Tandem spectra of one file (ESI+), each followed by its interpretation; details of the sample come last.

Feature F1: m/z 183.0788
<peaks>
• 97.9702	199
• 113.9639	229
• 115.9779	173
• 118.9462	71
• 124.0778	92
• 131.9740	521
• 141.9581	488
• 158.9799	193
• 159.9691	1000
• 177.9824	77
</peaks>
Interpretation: Likely inorganic or metal-containing ion. Observed at 0.8 min.

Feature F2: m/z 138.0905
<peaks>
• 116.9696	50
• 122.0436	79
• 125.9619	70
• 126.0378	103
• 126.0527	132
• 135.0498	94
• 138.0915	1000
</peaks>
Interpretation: Tentative composition C8H12NO+. This scan alone may not settle the call. Observed at 0.8 min.

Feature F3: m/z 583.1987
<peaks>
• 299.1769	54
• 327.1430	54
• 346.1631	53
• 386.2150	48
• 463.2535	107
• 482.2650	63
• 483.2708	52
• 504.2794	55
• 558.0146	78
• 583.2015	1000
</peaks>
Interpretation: No confident match or formula. Observed at 2.5 min.

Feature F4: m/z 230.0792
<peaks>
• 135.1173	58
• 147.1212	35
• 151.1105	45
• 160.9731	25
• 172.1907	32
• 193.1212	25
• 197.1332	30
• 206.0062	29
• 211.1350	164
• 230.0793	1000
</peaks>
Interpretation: The ion is C11H13NNaO3+. Another ion of the same compound would help confirm this. Observed at 2.7 min.

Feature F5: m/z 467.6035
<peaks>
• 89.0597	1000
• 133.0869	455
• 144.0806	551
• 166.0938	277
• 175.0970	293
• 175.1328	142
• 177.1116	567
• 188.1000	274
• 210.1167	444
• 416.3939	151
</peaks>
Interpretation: Fragments with one fitting formula: 144.0806 C10H10N+, 89.0597 C4H9O2+. Observed at 3.7 min.

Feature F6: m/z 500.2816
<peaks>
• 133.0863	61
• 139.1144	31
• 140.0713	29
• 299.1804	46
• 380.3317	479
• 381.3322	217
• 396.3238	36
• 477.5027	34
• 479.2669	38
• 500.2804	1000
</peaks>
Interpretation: Tentative composition C27H43NNaO4S+. Another ion of the same compound would help confirm this. Observed at 3.9 min.

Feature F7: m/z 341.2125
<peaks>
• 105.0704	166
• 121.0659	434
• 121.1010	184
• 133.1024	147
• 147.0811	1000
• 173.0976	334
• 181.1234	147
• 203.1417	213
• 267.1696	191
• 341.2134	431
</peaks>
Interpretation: The ion is C22H29O3+. This scan alone may not settle the call. Observed at 4.2 min.

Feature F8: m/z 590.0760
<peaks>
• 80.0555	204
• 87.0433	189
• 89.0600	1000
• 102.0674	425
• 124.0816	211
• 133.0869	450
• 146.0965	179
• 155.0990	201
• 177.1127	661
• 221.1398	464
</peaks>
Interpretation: Fragments with one fitting formula: 146.0965 C10H12N+, 89.0600 C4H9O2+, 87.0433 C4H7O2+. Observed at 4.5 min.

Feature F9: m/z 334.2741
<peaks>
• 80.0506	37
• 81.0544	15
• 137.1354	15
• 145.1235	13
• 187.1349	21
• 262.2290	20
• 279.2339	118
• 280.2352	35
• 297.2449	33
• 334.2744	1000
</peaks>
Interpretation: Tentative composition C21H36NO2+. This scan alone may not settle the call. Observed at 4.8 min.

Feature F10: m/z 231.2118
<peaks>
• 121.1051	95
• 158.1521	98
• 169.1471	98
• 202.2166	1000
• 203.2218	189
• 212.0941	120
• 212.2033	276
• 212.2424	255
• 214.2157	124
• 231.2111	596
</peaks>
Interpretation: Tentative composition C17H27+. This scan alone may not settle the call. Observed at 5.2 min.

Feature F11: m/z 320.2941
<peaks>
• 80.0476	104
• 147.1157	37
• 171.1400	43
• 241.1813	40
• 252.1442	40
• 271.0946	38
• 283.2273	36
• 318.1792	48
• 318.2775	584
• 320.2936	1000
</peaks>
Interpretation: Candidate ion formulas, none certain: C21H38NO+ (score 0.16, explains 27%). Observed at 5.2 min.

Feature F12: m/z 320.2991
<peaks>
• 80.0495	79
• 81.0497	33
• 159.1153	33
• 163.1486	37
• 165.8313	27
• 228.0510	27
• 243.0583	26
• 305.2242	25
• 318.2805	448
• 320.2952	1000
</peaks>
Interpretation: Fragments with one fitting formula: 80.0495 C5H6N+. Observed at 5.2 min.

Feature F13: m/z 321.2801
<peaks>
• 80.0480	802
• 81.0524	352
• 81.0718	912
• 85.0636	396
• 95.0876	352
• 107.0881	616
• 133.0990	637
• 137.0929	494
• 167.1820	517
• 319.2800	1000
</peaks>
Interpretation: The ion is C21H37O2+. This scan alone may not settle the call. Observed at 5.3 min.

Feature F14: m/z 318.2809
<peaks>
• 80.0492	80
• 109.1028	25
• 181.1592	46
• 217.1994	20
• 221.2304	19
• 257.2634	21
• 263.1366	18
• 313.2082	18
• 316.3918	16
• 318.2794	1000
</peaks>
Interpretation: Fragments with one fitting formula: 80.0492 C5H6N+. Observed at 5.3 min.

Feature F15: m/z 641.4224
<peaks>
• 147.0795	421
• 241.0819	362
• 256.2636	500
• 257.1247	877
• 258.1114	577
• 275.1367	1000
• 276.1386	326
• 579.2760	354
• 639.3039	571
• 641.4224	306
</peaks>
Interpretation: Unassigned. Observed at 5.4 min.

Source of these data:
Species: Homo sapiens
MS platform: maXis
Study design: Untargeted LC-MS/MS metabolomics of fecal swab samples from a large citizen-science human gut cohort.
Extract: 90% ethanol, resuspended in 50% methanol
Clinical group: unhealthy (not otherwise specified)
Material: feces
Data set: AmericanGut3K dataset
Accession: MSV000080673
